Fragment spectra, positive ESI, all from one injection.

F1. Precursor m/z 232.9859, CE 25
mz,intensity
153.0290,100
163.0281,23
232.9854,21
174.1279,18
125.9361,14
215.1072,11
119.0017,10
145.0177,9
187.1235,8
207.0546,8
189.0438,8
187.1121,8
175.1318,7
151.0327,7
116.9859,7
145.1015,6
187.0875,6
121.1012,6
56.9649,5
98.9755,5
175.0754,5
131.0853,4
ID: Losses from the precursor: SO3 to 153.0290. No confident formula. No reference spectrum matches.

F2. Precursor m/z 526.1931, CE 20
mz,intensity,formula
182.1179,100,C10H16NO2+
526.1927,46,C24H32NO12+ (precursor)
350.1606,9,C18H24NO6+ (C6H8O6 lost)
294.0239,9,
338.0110,6,
151.0393,6,C8H7O3+
386.0335,4,
136.0759,4,C8H10NO+
447.0615,4,
ID: C24H32NO12+; most likely C24H31NO12 as [M+H]+. No structure assigned. (p = 0.84).

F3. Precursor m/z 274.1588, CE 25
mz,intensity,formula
196.1121,100,C14H14N+ (C6H6 lost)
274.1588,39,C20H20N+ (precursor)
105.0700,15,C8H9+ (C12H11N lost)
181.0885,10,
250.9971,8,
187.0342,7,
185.0189,5,
ID: C20H20N+; most likely C20H19N as [M+H]+. No structure assigned. This scan alone may not settle the call. (p = 0.92).
Chance of each structure for C20H19N [M+H]+: N-phenyl-2-(1-phenylethyl)aniline, CC(c1ccccc1)c1ccccc1Nc1ccccc1 (0.36); CC(c1ccccc1)c1cccc(-c2ccccc2)c1N (in silico) (0.07); something else (0.57)

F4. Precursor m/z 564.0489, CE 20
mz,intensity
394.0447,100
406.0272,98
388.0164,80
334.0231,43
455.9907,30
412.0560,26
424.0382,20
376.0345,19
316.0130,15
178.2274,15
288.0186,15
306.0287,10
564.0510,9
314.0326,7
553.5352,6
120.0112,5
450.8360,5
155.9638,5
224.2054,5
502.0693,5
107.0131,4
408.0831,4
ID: Losses from the precursor: C6H8O6 to 388.0164. Candidate ion formulas, none certain: C27H13F3N3O6S+, score 0.22. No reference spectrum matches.

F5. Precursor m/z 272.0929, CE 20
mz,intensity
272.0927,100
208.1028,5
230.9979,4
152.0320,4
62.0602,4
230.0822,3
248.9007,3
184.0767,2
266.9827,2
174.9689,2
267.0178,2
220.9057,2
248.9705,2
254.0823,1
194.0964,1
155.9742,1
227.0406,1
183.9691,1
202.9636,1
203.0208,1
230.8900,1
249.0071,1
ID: Losses from the precursor: H2O to 254.0823, C2H2O to 230.0822. Fragments with one fitting formula: 62.0602 C2H8NO+. No confident formula. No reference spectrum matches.

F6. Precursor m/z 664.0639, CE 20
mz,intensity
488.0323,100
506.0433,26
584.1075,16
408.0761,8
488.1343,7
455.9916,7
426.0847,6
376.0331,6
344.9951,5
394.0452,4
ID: Losses from the precursor: SO3 to 584.1075, C6H8O6 to 488.0323. No confident formula. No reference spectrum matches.

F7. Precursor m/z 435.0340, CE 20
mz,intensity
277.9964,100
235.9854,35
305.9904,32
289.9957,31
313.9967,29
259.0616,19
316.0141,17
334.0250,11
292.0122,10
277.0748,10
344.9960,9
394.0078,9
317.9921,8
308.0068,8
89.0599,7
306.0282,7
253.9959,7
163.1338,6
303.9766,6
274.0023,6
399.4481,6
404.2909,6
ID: Losses from the precursor: C5H7NO3 to 305.9904. Fragments with one fitting formula: 89.0599 C4H9O2+. No confident formula. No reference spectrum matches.

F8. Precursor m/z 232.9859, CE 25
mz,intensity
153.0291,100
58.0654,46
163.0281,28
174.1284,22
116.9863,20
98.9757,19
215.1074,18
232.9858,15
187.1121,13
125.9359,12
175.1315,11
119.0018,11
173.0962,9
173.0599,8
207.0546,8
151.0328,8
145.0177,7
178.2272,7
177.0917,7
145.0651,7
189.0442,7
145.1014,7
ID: Losses from the precursor: SO3 to 153.0291. No confident formula. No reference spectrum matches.

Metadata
Source given for the study: Homo sapiens
Project: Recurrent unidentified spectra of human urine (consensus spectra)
